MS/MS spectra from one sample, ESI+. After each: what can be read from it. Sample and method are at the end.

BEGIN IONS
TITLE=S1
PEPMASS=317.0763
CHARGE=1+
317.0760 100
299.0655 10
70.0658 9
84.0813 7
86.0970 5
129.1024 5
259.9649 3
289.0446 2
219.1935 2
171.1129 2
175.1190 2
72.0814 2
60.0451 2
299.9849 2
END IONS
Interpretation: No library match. No formula scored well. Low-mass fragments fit 129.1024 C6H13N2O+, 86.0970 C5H12N+, 84.0813 C5H10N+, 72.0814 C4H10N+, 70.0658 C4H8N+, 60.0451 C2H6NO+. Retention time: 4.2 min.

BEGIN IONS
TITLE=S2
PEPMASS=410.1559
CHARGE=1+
120.0810 100 C8H10N+
235.1077 19 C12H15N2O3+ (C6H9NO5 lost)
217.0972 17 C12H13N2O2+ (C6H11NO6 lost)
263.0874 17 C9H15N2O7+ (C9H9NO lost)
148.0605 17 C5H10NO4+
263.1026 9 C13H15N2O4+ (C5H9NO4 lost)
121.0844 7
245.0769 7 C9H13N2O6+ (C9H11NO2 lost)
191.1180 6 C11H15N2O+
185.0558 5 C7H9N2O4+
130.0500 5 C5H8NO3+
228.0503 4 C9H10NO6+ (C9H14N2O2 lost)
END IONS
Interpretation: [M+H]+ of C18H23N3O8; probably Phe-Asp-Glu, NC(Cc1ccccc1)C(=O)NC(CC(=O)O)C(=O)NC(CCC(=O)O)C(=O)O or a near isomer. Likely class: Polypeptides. Retention time: 4.2 min.
Chance of each structure for C18H23N3O8 [M+H]+: 74% Phe-Asp-Glu, NC(Cc1ccccc1)C(=O)NC(CC(=O)O)C(=O)NC(CCC(=O)O)C(=O)O | 26% other

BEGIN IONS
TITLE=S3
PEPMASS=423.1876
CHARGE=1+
120.0811 100 C8H10N+
191.1180 54 C11H15N2O+
251.0680 49 C11H11N2O5+ (C8H16N2O2 lost)
205.0821 33 C7H13N2O5+
174.0551 30 C10H8NO2+
148.0605 23 C5H10NO4+
219.1129 22 C12H15N2O2+
70.0658 20 C4H8N+
86.0970 10 C5H12N+
187.0715 10 C7H11N2O4+
170.0449 9 C7H8NO4+
129.1024 9 C6H13N2O+
130.0500 7 C5H8NO3+
84.0813 7 C5H10N+
END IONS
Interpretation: C19H27N4O7+; most likely C19H26N4O7 as [M+H]+. No structure assigned. Retention time: 4.2 min.

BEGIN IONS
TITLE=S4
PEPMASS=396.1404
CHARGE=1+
235.1077 100 C12H15N2O3+ (C5H7NO5 lost)
120.0810 51 C8H10N+
175.0867 19 C10H11N2O+
236.1111 12
217.0973 10 C12H13N2O2+ (C5H9NO6 lost)
190.0863 7 C11H12NO2+
130.0653 6 C9H8N+
88.0399 5 C3H6NO2+
172.0758 4 C11H10NO+
END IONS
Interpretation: [M+H]+ of C17H21N3O8; a weak lead is Asp-Phe-Asp, NC(CC(=O)O)C(=O)NC(Cc1ccccc1)C(=O)NC(CC(=O)O)C(=O)O or something close to it. Retention time: 4.2 min.
Chance of each structure for C17H21N3O8 [M+H]+: 70% Asp-Phe-Asp, NC(CC(=O)O)C(=O)NC(Cc1ccccc1)C(=O)NC(CC(=O)O)C(=O)O | 4% Phe-Asp-Asp, NC(Cc1ccccc1)C(=O)NC(CC(=O)O)C(=O)NC(CC(=O)O)C(=O)O | 26% other

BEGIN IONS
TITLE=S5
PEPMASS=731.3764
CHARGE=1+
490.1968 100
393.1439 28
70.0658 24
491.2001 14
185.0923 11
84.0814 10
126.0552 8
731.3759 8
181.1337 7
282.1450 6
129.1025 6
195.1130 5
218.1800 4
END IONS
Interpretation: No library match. No formula scored well. Low-mass fragments fit 129.1025 C6H13N2O+, 126.0552 C6H8NO2+, 84.0814 C5H10N+, 70.0658 C4H8N+. Retention time: 4.2 min.

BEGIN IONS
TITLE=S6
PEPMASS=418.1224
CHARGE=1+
303.0952 100 C13H16N2NaO5+ (C4H5NO3 lost)
156.0268 63 C4H7NNaO4+
418.1221 52 precursor
84.0814 40 C5H10N+
70.0658 39 C4H8N+
86.0970 34 C5H12N+
116.0709 25 C5H10NO2+
91.0579 22
285.0846 20 C13H14N2NaO4+ (C4H7NO4 lost)
129.1024 20 C6H13N2O+
257.0898 19 C12H14N2NaO3+ (C5H7NO5 lost)
110.0716 18 C5H8N3+
198.0527 17 C10H9NNaO2+
203.1028 16 C8H15N2O4+
END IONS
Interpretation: Best ion formula, uncertain: C17H21N3NaO8+. Retention time: 4.2 min.
Chance of each structure for C17H21N3O8 [M+Na]+: 7% Phe-Asp-Asp, NC(Cc1ccccc1)C(=O)NC(CC(=O)O)C(=O)NC(CC(=O)O)C(=O)O | 4% Asp-Phe-Asp, NC(CC(=O)O)C(=O)NC(Cc1ccccc1)C(=O)NC(CC(=O)O)C(=O)O | 89% other

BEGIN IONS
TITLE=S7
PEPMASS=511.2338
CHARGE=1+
129.1024 100 C6H13N2O+
226.1187 38 C10H16N3O3+
84.0813 37 C5H10N+
294.1813 10 C15H24N3O3+
329.1278 8 C13H21N4O4S+ (C9H14N2O2 lost)
70.0658 8 C4H8N+
76.0222 7 C2H6NS+
494.2068 6 C22H32N5O6S+ (NH3 lost)
209.0922 6 C10H13N2O3+
131.0275 6 C4H7N2OS+
311.1172 6 C13H19N4O3S+
312.1011 5
277.1547 4 C15H21N2O3+
208.1082 4 C10H14N3O2+
END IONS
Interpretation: Best ion formula, uncertain: C22H35N6O6S+. Retention time: 4.3 min.
Chance of each structure for C22H34N6O6S [M+H]+: 7% NCCCCC(NC(=O)C(N)CS)C(=O)NC(CC(N)=O)C(=O)NC(Cc1ccccc1)C(=O)O | 6% NCCCCC(NC(=O)C(N)Cc1ccccc1)C(=O)NC(CC(N)=O)C(=O)NC(CS)C(=O)O | 4% NCCCCC(NC(=O)C(CC(N)=O)NC(=O)C(N)CS)C(=O)NC(Cc1ccccc1)C(=O)O (in silico) | 83% other

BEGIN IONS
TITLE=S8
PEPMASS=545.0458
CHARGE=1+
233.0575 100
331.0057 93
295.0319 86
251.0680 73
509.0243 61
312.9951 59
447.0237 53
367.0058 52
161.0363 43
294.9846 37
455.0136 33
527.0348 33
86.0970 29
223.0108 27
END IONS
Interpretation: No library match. No formula scored well. Low-mass fragments fit 86.0970 C5H12N+. Retention time: 4.3 min.

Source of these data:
Source: Vipera
Mass spectrometer: Q Exactive HF
Preparation in this study: Venom samples analysed native or reduced with TCEP; top-down LC-MS/MS on Q Exactive HF.
Study design: Top-down proteomics of venoms from twelve Turkish viper species. Each venom was analysed native and after reduction with TCEP to characterise venom proteoforms including disulfide-bonded ones.
Material: venom
Treatment: reduced with TCEP
Data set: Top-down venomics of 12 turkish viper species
